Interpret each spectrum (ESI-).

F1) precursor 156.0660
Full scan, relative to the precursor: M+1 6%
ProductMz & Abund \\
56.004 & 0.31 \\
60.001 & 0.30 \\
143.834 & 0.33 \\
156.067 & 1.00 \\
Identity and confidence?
Ion formula probably C7H10NO3-. Retention 3.6 min. Collision energy 57.

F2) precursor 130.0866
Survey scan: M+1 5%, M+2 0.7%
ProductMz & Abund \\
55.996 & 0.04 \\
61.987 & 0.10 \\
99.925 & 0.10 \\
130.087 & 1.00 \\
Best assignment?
Ion formula probably C6H12NO2-. Retention 3.6 min. Collision energy 57.

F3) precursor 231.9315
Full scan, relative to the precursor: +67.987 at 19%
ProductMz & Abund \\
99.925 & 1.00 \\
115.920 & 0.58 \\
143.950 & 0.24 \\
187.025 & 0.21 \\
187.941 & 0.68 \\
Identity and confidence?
Reads as inorganic or metal-containing ion. Retention 3.5 min. Collision energy 57.

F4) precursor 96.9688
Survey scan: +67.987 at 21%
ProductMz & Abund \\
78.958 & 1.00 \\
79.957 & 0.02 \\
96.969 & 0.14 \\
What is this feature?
Ion formula probably CH2ClO3-. A better scan would help confirm this. Retention 3.5 min. Collision energy 57.

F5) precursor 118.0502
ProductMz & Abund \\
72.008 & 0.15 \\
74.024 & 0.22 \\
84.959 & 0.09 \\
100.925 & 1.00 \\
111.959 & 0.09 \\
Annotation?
Fragments: 74.024 C2H4NO2-, 72.008 C2H2NO2-. Ion formula C4H8NO3-; adduct and structure open. The spectrum may be mixed. Retention 3.5 min. Collision energy 57.

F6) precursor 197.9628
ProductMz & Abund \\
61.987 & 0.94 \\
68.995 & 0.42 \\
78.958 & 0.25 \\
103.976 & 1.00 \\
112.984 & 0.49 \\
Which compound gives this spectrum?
Reads as salt cluster ion (C2NO5F3Na-). Retention 3.6 min. Collision energy 57.

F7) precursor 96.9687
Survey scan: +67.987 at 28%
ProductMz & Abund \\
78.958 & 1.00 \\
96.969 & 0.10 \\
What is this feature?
Ion formula probably CH2ClO3-. A better scan would help confirm this. Retention 3.6 min. Collision energy 57.

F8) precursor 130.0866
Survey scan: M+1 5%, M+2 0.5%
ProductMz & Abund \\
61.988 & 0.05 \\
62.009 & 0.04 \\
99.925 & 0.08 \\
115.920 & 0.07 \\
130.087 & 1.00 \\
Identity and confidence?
Ion formula probably C6H12NO2-. Retention 3.5 min. Collision energy 57.

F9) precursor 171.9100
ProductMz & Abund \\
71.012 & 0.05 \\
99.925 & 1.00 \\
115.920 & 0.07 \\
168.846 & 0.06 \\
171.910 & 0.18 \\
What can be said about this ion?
Reads as inorganic or metal-containing ion. Retention 3.6 min. Collision energy 57.

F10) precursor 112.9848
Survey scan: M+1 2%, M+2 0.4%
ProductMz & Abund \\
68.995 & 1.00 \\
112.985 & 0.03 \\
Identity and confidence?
Likely Trifluoroacetic acid, O=C(O)C(F)(F)F (C2HF3O2, [M-H]-). Class: Carboxylic acids and derivatives. A better scan would help confirm this. Retention 3.6 min. Collision energy 57.
Candidates for C2HF3O2 [M-H]-, with the chance of each: Trifluoroacetic acid, O=C(O)C(F)(F)F: 0.77 | not listed: 0.23

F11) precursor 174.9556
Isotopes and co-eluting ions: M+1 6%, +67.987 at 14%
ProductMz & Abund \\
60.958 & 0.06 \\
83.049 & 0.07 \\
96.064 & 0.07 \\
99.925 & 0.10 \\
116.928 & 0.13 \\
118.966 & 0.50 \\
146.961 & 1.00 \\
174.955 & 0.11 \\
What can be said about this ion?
Reads as calcium adduct ion (CaC3H3O6-). Retention 3.5 min. Collision energy 57.

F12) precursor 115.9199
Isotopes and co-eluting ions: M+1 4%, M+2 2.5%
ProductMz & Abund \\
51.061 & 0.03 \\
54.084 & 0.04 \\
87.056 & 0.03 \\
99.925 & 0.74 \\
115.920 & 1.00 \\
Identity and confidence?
Reads as inorganic or metal-containing ion. Retention 3.5 min. Collision energy 57.

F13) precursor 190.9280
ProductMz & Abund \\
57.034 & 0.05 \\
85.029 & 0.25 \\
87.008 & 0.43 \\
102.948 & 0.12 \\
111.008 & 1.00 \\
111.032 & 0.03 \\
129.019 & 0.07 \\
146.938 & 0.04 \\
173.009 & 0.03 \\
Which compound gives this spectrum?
Reads as inorganic or metal-containing ion. A better scan would help confirm this. The spectrum may be mixed. Retention 3.5 min. Collision energy 57.

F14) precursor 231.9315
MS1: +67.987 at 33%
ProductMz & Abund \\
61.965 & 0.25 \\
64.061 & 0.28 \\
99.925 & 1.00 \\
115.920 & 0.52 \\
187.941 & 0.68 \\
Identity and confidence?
Reads as inorganic or metal-containing ion. Retention 3.6 min. Collision energy 57.

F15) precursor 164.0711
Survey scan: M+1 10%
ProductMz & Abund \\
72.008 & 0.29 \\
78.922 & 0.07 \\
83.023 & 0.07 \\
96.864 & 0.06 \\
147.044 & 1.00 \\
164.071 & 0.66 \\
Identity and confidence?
Peaks explained: 147.044 C9H7O2-, 72.008 C2H2NO2-. Likely Phenylalanine, NC(Cc1ccccc1)C(=O)O (C9H11NO2, [M-H]-). Class: Carboxylic acids and derivatives. Retention 3.5 min. Collision energy 57.
Candidates for C9H11NO2 [M-H]-, with the chance of each: Phenylalanine, NC(Cc1ccccc1)C(=O)O: 0.83 | not listed: 0.17

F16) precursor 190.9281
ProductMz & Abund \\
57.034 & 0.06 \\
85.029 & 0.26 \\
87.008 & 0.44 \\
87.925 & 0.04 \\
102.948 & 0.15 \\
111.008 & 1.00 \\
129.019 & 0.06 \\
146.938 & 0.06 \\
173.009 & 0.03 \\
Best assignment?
Reads as inorganic or metal-containing ion. A better scan would help confirm this. The spectrum may be mixed. Retention 3.6 min. Collision energy 57.

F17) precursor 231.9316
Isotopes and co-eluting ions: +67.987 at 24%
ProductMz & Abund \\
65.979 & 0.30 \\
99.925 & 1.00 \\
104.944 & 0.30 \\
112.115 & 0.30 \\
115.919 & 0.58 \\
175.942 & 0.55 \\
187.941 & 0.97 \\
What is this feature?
Reads as inorganic or metal-containing ion. Retention 3.5 min. Collision energy 57.

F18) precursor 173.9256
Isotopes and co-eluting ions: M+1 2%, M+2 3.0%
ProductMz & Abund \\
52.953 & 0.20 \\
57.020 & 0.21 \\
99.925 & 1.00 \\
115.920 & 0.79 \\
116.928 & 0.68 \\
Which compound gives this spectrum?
Reads as metal adduct ion. Retention 3.6 min. Collision energy 57.

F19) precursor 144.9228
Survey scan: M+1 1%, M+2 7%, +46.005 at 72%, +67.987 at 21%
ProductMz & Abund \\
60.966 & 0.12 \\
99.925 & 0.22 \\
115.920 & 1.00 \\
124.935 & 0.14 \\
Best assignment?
Reads as inorganic or metal-containing ion. Retention 3.5 min. Collision energy 57.

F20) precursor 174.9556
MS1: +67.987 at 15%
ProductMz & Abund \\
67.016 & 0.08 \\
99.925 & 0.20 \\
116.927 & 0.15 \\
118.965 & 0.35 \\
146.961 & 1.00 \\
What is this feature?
Reads as inorganic or metal-containing ion. Retention 3.6 min. Collision energy 57.

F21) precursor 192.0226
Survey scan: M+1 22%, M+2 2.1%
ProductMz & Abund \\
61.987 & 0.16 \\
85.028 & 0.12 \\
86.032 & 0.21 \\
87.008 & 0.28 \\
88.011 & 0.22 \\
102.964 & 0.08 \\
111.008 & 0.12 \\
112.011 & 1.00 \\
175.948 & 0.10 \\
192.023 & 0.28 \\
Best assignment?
Ion formula C6H7O7-; adduct and structure open. What was isolated is the M+1 isotope of that ion. Retention 3.5 min. Collision energy 57.

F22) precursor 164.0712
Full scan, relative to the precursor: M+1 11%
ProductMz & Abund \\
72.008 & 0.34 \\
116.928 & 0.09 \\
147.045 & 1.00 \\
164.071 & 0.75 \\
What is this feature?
Fragments: 147.045 C9H7O2-, 72.008 C2H2NO2-. Likely Phenylalanine, NC(Cc1ccccc1)C(=O)O (C9H11NO2, [M-H]-). Class: Carboxylic acids and derivatives. Retention 3.6 min. Collision energy 57.
Candidates for C9H11NO2 [M-H]-, with the chance of each: Phenylalanine, NC(Cc1ccccc1)C(=O)O: 0.75 | not listed: 0.25

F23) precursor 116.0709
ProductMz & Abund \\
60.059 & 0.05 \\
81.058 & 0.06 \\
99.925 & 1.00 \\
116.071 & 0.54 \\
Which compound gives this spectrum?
Ion formula probably C5H10NO2-. The spectrum may be mixed. Retention 3.5 min. Collision energy 57.

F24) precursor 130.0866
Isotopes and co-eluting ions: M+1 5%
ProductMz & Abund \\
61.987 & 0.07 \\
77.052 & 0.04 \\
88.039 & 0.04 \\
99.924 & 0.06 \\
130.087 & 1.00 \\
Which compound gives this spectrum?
Ion formula probably C6H12NO2-. Retention 3.6 min. Collision energy 57.

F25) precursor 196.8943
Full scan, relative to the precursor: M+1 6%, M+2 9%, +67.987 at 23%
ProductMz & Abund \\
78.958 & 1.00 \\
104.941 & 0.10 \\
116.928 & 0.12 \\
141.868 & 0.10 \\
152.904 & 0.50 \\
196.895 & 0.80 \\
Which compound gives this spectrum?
Losses from the precursor: CO2 to 152.904. Retention 3.5 min. Collision energy 57.

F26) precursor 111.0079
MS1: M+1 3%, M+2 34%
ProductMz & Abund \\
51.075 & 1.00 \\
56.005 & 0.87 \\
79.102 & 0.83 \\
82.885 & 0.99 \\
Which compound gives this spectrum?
Ion formula probably C5H3O3-. A better scan would help confirm this. Much of the strong signal is not assigned to this ion. Retention 3.5 min. Collision energy 57.

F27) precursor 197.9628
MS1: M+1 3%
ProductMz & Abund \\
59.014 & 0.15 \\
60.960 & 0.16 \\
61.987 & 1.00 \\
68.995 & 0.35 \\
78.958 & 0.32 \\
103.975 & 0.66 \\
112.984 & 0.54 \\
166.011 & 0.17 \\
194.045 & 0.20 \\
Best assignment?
Reads as salt cluster ion (C2NO5F3Na-). Retention 3.5 min. Collision energy 57.

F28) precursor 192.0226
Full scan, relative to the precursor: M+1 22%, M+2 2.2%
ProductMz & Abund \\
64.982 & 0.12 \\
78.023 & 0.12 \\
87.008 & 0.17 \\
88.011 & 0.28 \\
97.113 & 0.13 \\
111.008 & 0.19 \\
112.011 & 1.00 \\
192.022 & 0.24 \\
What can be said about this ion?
Ion formula C6H7O7-; adduct and structure open. What was isolated is the M+1 isotope of that ion. Retention 3.6 min. Collision energy 57.

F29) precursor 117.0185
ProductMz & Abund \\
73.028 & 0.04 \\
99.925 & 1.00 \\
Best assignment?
Ion formula C4H5O4-; adduct and structure open. The spectrum may be mixed. Retention 3.5 min. Collision energy 57.

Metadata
Mass spectrometer: Thermo Q Exactive HF hybrid Orbitrap
Medium: Brain Heart Infusion
Material: bacterial growth medium
Dose: 20 µM
Run type: medium control
Treatment: Lofexidinehydrochloride
Project: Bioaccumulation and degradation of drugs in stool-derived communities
